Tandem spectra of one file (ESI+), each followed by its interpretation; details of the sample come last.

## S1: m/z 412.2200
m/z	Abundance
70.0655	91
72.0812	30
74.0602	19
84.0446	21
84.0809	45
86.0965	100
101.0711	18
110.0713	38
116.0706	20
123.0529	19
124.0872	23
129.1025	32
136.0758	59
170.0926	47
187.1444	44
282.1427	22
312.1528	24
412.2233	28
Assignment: Low-mass fragments fit 170.0926 C7H12N3O2+, 136.0758 C8H10NO+, 124.0872 C6H10N3+, 116.0706 C5H10NO2+, 110.0713 C5H8N3+, 101.0711 C4H9N2O+, 86.0965 C5H12N+, 84.0809 C5H10N+, 84.0446 C4H6NO+, 74.0602 C3H8NO+, 72.0812 C4H10N+, 70.0655 C4H8N+. No confident formula. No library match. RT 1.7 min.

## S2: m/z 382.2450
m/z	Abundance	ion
70.0655	12	C4H8N+
72.0811	11	C4H10N+
84.0445	4	C4H6NO+
84.0809	5	C5H10N+
86.0965	24	C5H12N+
110.0714	100	C5H8N3+
120.0810	4	C8H10N+
129.1022	4
138.0663	11	C6H8N3O+
156.0769	10	C6H10N3O2+
178.1339	24	C10H16N3+
223.1556	56	C11H19N4O+
251.1504	39	C12H19N4O2+
382.2502	11
Assignment: [M+H]+ of C18H31N5O4; a weak lead is CCC(C)C(NC(=O)C(NC(=O)C(N)Cc1cnc[nH]1)C(C)CC)C(=O)O or something close to it. Likely class: Polypeptides. Confidence 0.52. RT 1.6 min.
Ranked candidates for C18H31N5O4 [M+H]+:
- CC(C)CC(NC(=O)C(CC(C)C)NC(=O)C(N)Cc1cnc[nH]1)C(=O)O, p=16%
- CCC(C)C(NC(=O)C(CC(C)C)NC(=O)C(N)Cc1cnc[nH]1)C(=O)O, p=8%
- CCC(C)C(NC(=O)C(NC(=O)C(N)Cc1cnc[nH]1)C(C)CC)C(=O)O, p=8%
- CCC(C)C(NC(=O)C(N)Cc1cnc[nH]1)C(=O)NC(CC(C)C)C(=O)O, p=6%
- none of these, p=62%

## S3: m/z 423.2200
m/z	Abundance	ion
70.0655	66	C4H8N+
72.0811	34	C4H10N+
84.0447	60	C4H6NO+
84.0809	25	C5H10N+
86.0966	72	C5H12N+
102.0548	28	C4H8NO2+
110.0714	47	C5H8N3+
120.0809	100	C8H10N+
129.1025	28
130.0501	13	C5H8NO3+
136.0759	13	C8H10NO+
166.0865	45	C9H12NO2+
195.0748	13	C7H12N2NaO3+
213.0850	27	C7H14N2NaO4+
241.0823	15	C10H13N2O5+
266.1124	17
310.1374	38	C12H21N3NaO5+
423.2219	96	C18H32N4NaO6+ (precursor)
Assignment: Best ion formula, uncertain: C18H32N4NaO6+. This ion alone may not settle the call. Confidence 0.67. RT 1.6 min.

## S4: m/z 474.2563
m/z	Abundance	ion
70.0654	46	C4H8N+
72.0811	65	C4H10N+
84.0446	17	C4H6NO+
84.0809	23	C5H10N+
86.0965	100	C5H12N+
101.0711	10	C4H9N2O+
102.0549	13	C4H8NO2+
104.0527	9
129.1023	18
143.1181	10	C7H15N2O+
183.1128	20	C9H15N2O2+
187.1077	15	C8H15N2O3+
200.1395	21	C9H18N3O2+
215.1389	13	C10H19N2O3+
228.1345	19	C10H18N3O3+
229.1189	11	C10H17N2O4+
247.1293	10	C10H19N2O5+
327.2039	9	C15H27N4O4+
Assignment: C20H36N5O8+; most likely C20H35N5O8 as [M+H]+. No structure assigned. Confidence 0.74. RT 1.7 min.

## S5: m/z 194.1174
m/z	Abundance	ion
58.0656	19	C3H8N+
135.0441	62	C8H7O2+
170.9142	8
188.9249	24
194.1177	100	C11H16NO2+ (precursor)
Assignment: [M]+ of C11H16NO2; a weak lead is (4-carboxyphenyl)methyl-trimethylazanium, C[N+](C)(C)Cc1ccc(C(=O)O)cc1 or something close to it. Likely class: Benzene and substituted derivatives. Confidence 0.52. RT 1.7 min.
Ranked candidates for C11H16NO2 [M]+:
- (4-carboxyphenyl)methyl-trimethylazanium, C[N+](C)(C)Cc1ccc(C(=O)O)cc1, p=43%
- (3-carboxyphenyl)methyl-trimethylazanium, C[N+](C)(C)Cc1cccc(C(=O)O)c1, p=3%
- none of these, p=54%

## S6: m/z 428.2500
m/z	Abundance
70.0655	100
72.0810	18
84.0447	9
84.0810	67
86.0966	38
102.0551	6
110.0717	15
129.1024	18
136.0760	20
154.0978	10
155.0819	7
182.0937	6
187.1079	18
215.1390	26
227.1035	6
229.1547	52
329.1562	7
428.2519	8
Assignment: Tentative formulas, best first: C19H34N5O6+ (score 0.54, explains 97%). The first would be C19H33N5O6 as [M+H]+. Under C19H34N5O6+: peaks explained: 229.1547 C11H21N2O3+, 227.1035 C10H15N2O4+, 215.1390 C10H19N2O3+, 187.1079 C8H15N2O3+, 155.0819 C7H11N2O2+, 154.0978 C7H12N3O+, 136.0760 C8H10NO+, 110.0717 C5H8N3+, 102.0551 C4H8NO2+, 86.0966 C5H12N+, 84.0810 C5H10N+, 84.0447 C4H6NO+, 72.0810 C4H10N+, 70.0655 C4H8N+. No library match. RT 1.6 min.

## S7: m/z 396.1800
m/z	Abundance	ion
70.0655	53	C4H8N+
72.0811	34	C4H10N+
74.0604	42	C3H8NO+
84.0445	42	C4H6NO+
84.0809	35	C5H10N+
86.0965	99	C5H12N+
102.0550	33	C4H8NO2+
110.0715	37	C5H8N3+
120.0809	47	C8H10N+
129.1022	28
136.0758	65	C8H10NO+
140.0706	54	C7H10NO2+
166.0863	29	C9H12NO2+
168.0658	35	C8H10NO3+
185.0925	27	C8H13N2O3+
203.1028	100	C8H15N2O4+
231.0962	48	C13H15N2S+
251.1033	25	C12H15N2O4+
Assignment: Best ion formula, uncertain: C15H30N3O7S+. This ion alone may not settle the call. Confidence 0.65. RT 1.7 min.

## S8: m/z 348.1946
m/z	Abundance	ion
70.0655	24	C4H8N+
72.0811	100	C4H10N+
84.0446	9	C4H6NO+
84.0810	10	C5H10N+
86.0966	42	C5H12N+
87.0999	8
110.0714	9	C5H8N3+
120.0810	14	C8H10N+
129.1026	9
147.1133	9	C6H15N2O2+
150.0585	7	C5H12NO2S+
156.0771	6	C6H10N3O2+
171.1493	54	C9H19N2O+
173.1285	8	C8H17N2O2+
199.1439	16	C10H19N2O2+
200.1844	5
215.1213	7	C10H19N2OS+
249.1271	7	C10H21N2O3S+
Assignment: [M+H]+ of C15H29N3O4S; a weak lead is Val-Val-Met, CSCCC(NC(=O)C(NC(=O)C(N)C(C)C)C(C)C)C(=O)O or something close to it. Confidence 0.53. RT 1.6 min.
Ranked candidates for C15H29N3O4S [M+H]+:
- Val-Val-Met, CSCCC(NC(=O)C(NC(=O)C(N)C(C)C)C(C)C)C(=O)O, p=53%
- none of these, p=47%

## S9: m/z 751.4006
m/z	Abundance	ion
70.0654	68	C4H8N+
71.0572	6
74.0602	6	C3H8NO+
84.0808	12	C5H10N+
120.0810	100	C8H10N+
125.9785	7
129.1023	13
147.1127	10	C6H15N2O2+
149.0694	7
171.8220	7
181.0975	8	C9H13N2O2+
191.1406	7
199.1075	10	C9H15N2O3+
248.1614	14
282.1451	7	C13H20N3O4+
389.2559	7	C21H33N4O3+
446.2646	9	C24H36N3O5+
579.8267	9
Assignment: Best ion formula, uncertain: C34H55N8O11+. Confidence 0.59. RT 1.8 min.

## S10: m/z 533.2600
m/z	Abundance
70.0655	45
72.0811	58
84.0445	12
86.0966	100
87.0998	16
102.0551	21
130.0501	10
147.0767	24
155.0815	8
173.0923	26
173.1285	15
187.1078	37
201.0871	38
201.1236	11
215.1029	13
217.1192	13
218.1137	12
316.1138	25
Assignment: Low-mass fragments fit 173.1285 C8H17N2O2+, 173.0923 C7H13N2O3+, 155.0815 C7H11N2O2+, 147.0767 C5H11N2O3+, 130.0501 C5H8NO3+, 102.0551 C4H8NO2+, 86.0966 C5H12N+, 84.0445 C4H6NO+, 72.0811 C4H10N+, 70.0655 C4H8N+. No confident formula. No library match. RT 1.6 min.

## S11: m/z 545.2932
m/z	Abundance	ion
70.0655	84	C4H8N+
72.0811	89	C4H10N+
84.0445	26	C4H6NO+
84.0810	19	C5H10N+
86.0965	100	C5H12N+
101.0711	19	C4H9N2O+
102.0549	31	C4H8NO2+
129.1019	17
147.0765	16	C5H11N2O3+
182.1288	28	C9H16N3O+
183.1128	39	C9H15N2O2+
186.0870	23	C7H12N3O3+
187.0714	23	C7H11N2O4+
200.1393	31	C9H18N3O2+
201.0871	27	C8H13N2O4+
215.1396	22	C10H19N2O3+
228.1349	34	C10H18N3O3+
243.1345	28
Assignment: Best ion formula, uncertain: C23H41N6O9+. This ion alone may not settle the call. Confidence 0.59. RT 1.6 min.

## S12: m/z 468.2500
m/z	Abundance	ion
70.0655	66	C4H8N+
72.0811	50	C4H10N+
74.0602	22	C3H8NO+
84.0446	17	C4H6NO+
84.0810	26	C5H10N+
86.0966	73	C5H12N+
102.0552	18	C4H8NO2+
104.0531	7
110.0712	68	C5H8N3+
120.0807	54	C8H10N+
129.1022	27
136.0759	100	C8H10NO+
137.0791	8
143.1183	9	C7H15N2O+
156.0766	16	C6H10N3O2+
203.1023	9	C8H15N2O4+
219.1494	18	C13H19N2O+
281.1139	7	C13H17N2O5+
Assignment: Best ion formula, uncertain: C26H34N3O5+. The call may need more than this one scan. Confidence 0.73. RT 1.7 min.

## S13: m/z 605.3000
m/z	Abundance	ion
70.0655	100	C4H8N+
72.0812	40	C4H10N+
84.0447	22	C4H6NO+
84.0810	14	C5H10N+
86.0965	61	C5H12N+
87.0555	25	C3H7N2O+
110.0714	13	C5H8N3+
115.0871	8	C5H11N2O+
120.0811	9	C8H10N+
129.1024	52
132.1020	11	C6H14NO2+
136.0752	7	C8H10NO+
147.0766	10	C5H11N2O3+
157.0974	22	C7H13N2O2+
200.1399	10	C9H18N3O2+
216.0991	12
226.1191	34	C10H16N3O3+
227.1020	9	C10H15N2O4+
Assignment: Best ion formula, uncertain: C33H41N4O7+. The call may need more than this one scan. Confidence 0.63. RT 1.7 min.

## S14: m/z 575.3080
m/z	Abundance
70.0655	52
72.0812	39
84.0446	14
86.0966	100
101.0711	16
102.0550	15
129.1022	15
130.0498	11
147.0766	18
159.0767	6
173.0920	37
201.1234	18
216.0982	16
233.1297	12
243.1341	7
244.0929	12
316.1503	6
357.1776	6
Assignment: Low-mass fragments fit 173.0920 C7H13N2O3+, 159.0767 C6H11N2O3+, 147.0766 C5H11N2O3+, 130.0498 C5H8NO3+, 102.0550 C4H8NO2+, 101.0711 C4H9N2O+, 86.0966 C5H12N+, 84.0446 C4H6NO+, 72.0812 C4H10N+, 70.0655 C4H8N+. Tentative formulas, best first: C29H43N4O8+ (score 0.13, explains 100%). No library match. RT 1.8 min.

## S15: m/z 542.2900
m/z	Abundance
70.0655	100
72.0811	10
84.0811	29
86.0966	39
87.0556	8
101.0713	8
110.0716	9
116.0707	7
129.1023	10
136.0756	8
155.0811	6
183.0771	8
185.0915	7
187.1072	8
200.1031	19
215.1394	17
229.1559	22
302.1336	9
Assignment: Low-mass fragments fit 136.0756 C8H10NO+, 116.0707 C5H10NO2+, 110.0716 C5H8N3+, 101.0713 C4H9N2O+, 87.0556 C3H7N2O+, 86.0966 C5H12N+, 84.0811 C5H10N+, 72.0811 C4H10N+, 70.0655 C4H8N+. Tentative formulas, best first: C26H44N3O7S+ (score 0.12, explains 94%). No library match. RT 1.6 min.

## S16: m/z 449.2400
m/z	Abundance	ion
56.0500	15	C3H6N+
70.0655	100	C4H8N+
72.0811	84	C4H10N+
84.0445	19	C4H6NO+
84.0810	22	C5H10N+
86.0966	75	C5H12N+
102.0551	16	C4H8NO2+
104.0530	53
110.0714	17	C5H8N3+
120.0809	22	C8H10N+
129.1024	37
169.1335	13	C9H17N2O+
173.0921	25	C7H13N2O3+
187.1082	30	C8H15N2O3+
203.1030	21	C8H15N2O4+
203.1214	29
217.1365	15
231.1161	20	C18H15+
Assignment: Best ion formula, uncertain: C22H33N4O6+. This scan alone may not settle the call. Confidence 0.71. RT 1.7 min.

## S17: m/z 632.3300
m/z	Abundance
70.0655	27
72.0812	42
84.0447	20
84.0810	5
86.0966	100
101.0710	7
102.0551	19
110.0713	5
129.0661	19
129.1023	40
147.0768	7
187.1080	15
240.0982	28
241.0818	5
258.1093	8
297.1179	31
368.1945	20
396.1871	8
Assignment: Low-mass fragments fit 147.0768 C5H11N2O3+, 129.0661 C5H9N2O2+, 110.0713 C5H8N3+, 102.0551 C4H8NO2+, 101.0710 C4H9N2O+, 86.0966 C5H12N+, 84.0810 C5H10N+, 84.0447 C4H6NO+, 72.0812 C4H10N+, 70.0655 C4H8N+. No confident formula. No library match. RT 1.7 min.

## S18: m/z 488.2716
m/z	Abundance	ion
70.0655	65	C4H8N+
72.0811	52	C4H10N+
84.0446	12	C4H6NO+
84.0810	13	C5H10N+
86.0966	100	C5H12N+
102.0551	14	C4H8NO2+
129.1023	20
131.1181	15	C6H15N2O+
157.0977	13	C7H13N2O2+
159.1130	16	C7H15N2O2+
171.1130	15	C8H15N2O2+
185.0922	13	C8H13N2O3+
187.1080	11	C8H15N2O3+
215.1393	75	C10H19N2O3+
229.1191	16	C10H17N2O4+
242.1505	16	C11H20N3O3+
243.1337	10	C11H19N2O4+
302.1715	13	C13H24N3O5+
Assignment: Best ion formula, uncertain: C21H38N5O8+. Confidence 0.68. RT 1.8 min.

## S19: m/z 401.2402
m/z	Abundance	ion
70.0655	100	C4H8N+
72.0811	14	C4H10N+
74.0602	6	C3H8NO+
84.0446	5	C4H6NO+
84.0809	21	C5H10N+
86.0966	29	C5H12N+
100.0758	6	C5H10NO+
110.0713	9	C5H8N3+
116.0707	9	C5H10NO2+
129.1024	14
145.0971	7	C6H13N2O2+
170.0921	4	C7H12N3O2+
173.0923	4	C7H13N2O3+
183.1501	5	C10H19N2O+
187.1080	5	C8H15N2O3+
229.1549	88	C11H21N2O3+
230.1584	6
Assignment: C18H33N4O6+; most likely C18H32N4O6 as [M+H]+. No structure assigned. Confidence 0.74. RT 1.7 min.

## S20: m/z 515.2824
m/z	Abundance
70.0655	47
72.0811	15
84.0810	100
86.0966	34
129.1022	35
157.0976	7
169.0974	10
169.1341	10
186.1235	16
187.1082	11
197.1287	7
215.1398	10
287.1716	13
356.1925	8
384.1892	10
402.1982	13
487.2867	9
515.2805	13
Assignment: Low-mass fragments fit 169.1341 C9H17N2O+, 169.0974 C8H13N2O2+, 157.0976 C7H13N2O2+, 86.0966 C5H12N+, 84.0810 C5H10N+, 72.0811 C4H10N+, 70.0655 C4H8N+. Tentative formulas, best first: C22H39N6O8+ (score 0.27, explains 100%). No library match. RT 1.7 min.

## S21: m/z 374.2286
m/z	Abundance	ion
72.0811	5	C4H10N+
84.0809	22	C5H10N+
86.0965	100	C5H12N+
129.1023	29
148.0605	9	C5H10NO4+
199.1806	37	C11H23N2O+
227.1756	13	C12H23N2O2+
261.1445	7	C11H21N2O5+
Assignment: [M+H]+ of C17H31N3O6; a weak lead is Ile-Ile-Glu, CCC(C)C(N)C(=O)NC(C(=O)NC(CCC(=O)O)C(=O)O)C(C)CC or something close to it. Confidence 0.51. RT 1.8 min.
Ranked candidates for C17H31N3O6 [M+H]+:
- Ile-Ile-Glu, CCC(C)C(N)C(=O)NC(C(=O)NC(CCC(=O)O)C(=O)O)C(C)CC, p=16%
- Leu-Leu-Glu, CC(C)CC(N)C(=O)NC(CC(C)C)C(=O)NC(CCC(=O)O)C(=O)O, p=10%
- Ile-Leu-Glu, CCC(C)C(N)C(=O)NC(CC(C)C)C(=O)NC(CCC(=O)O)C(=O)O, p=7%
- Leu-Ile-Glu, CCC(C)C(NC(=O)C(N)CC(C)C)C(=O)NC(CCC(=O)O)C(=O)O, p=5%
- none of these, p=62%

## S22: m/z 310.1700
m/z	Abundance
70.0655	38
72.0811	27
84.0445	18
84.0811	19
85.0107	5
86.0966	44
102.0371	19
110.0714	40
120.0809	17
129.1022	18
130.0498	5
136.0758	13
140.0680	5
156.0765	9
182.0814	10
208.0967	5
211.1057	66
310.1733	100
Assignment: Low-mass fragments fit 136.0758 C8H10NO+, 120.0809 C8H10N+, 110.0714 C5H8N3+, 86.0966 C5H12N+, 84.0811 C5H10N+, 84.0445 C4H6NO+, 72.0811 C4H10N+, 70.0655 C4H8N+. No confident formula. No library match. RT 1.6 min.

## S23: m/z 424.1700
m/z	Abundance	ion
70.0655	40	C4H8N+
72.0811	33	C4H10N+
84.0445	55	C4H6NO+
84.0809	23	C5H10N+
86.0965	56	C5H12N+
102.0550	29	C4H8NO2+
110.0712	28	C5H8N3+
120.0809	100	C8H10N+
129.1021	18
130.0504	13	C5H8NO3+
147.0765	14	C5H11N2O3+
156.0769	9	C6H10N3O2+
166.0863	59	C9H12NO2+
167.0817	13	C8H11N2O2+
195.0767	10	C9H11N2O3+
213.0866	12	C9H13N2O4+
231.0978	11	C9H15N2O5+
241.0822	13	C10H13N2O5+
Assignment: Likely Glu-Glu-Phe, NC(CCC(=O)O)C(=O)NC(CCC(=O)O)C(=O)NC(Cc1ccccc1)C(=O)O or a close isomer (C19H25N3O8, [M+H]+). Likely class: Polypeptides. Confidence 0.71. RT 1.6 min.
Ranked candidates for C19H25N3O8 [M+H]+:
- Glu-Glu-Phe, NC(CCC(=O)O)C(=O)NC(CCC(=O)O)C(=O)NC(Cc1ccccc1)C(=O)O, p=71%
- none of these, p=29%

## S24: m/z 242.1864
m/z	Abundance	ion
70.0655	5	C4H8N+
72.0811	5	C4H10N+
84.0445	7	C4H6NO+
84.0809	21	C5H10N+
86.0966	39	C5H12N+
102.0550	7	C4H8NO2+
110.0713	4	C5H8N3+
129.0659	6	C5H9N2O2+
129.1023	100
156.0767	6	C6H10N3O2+
197.1285	5	C10H17N2O2+
215.1393	9
242.1859	15	C12H24N3O2+ (precursor)
Assignment: [M+H-H2O]+ of C12H25N3O3; a weak lead is isoleucyl-lysine, CCC(C)C(N)C(=O)NC(CCCCN)C(=O)O or something close to it. Likely class: Carboxylic acids and derivatives. Confidence 0.50. RT 1.8 min.
Ranked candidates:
- isoleucyl-lysine, CCC(C)C(N)C(=O)NC(CCCCN)C(=O)O as [M+H-H2O]+, p=9%
- 3-(4-aminobutyl)-6-(2-methylpropyl)piperazine-2,5-dione, CC(C)CC1NC(=O)C(CCCCN)NC1=O as [M+H]+, p=8%
- none of these, p=83%

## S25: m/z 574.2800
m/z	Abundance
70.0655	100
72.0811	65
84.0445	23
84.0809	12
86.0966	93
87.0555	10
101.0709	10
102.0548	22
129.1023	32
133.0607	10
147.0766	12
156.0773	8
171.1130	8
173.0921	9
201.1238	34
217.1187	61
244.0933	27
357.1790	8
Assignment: Low-mass fragments fit 173.0921 C7H13N2O3+, 171.1130 C8H15N2O2+, 147.0766 C5H11N2O3+, 102.0548 C4H8NO2+, 101.0709 C4H9N2O+, 87.0555 C3H7N2O+, 86.0966 C5H12N+, 84.0809 C5H10N+, 84.0445 C4H6NO+, 72.0811 C4H10N+, 70.0655 C4H8N+. No confident formula. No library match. RT 1.6 min.

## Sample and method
Organism: Mus musculus
MS platform: Q Exactive
Material: duodenum
Extract: methanol-water (1:1)
Method: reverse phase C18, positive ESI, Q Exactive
Dataset: ABX 3D Mouse Plates 1-16
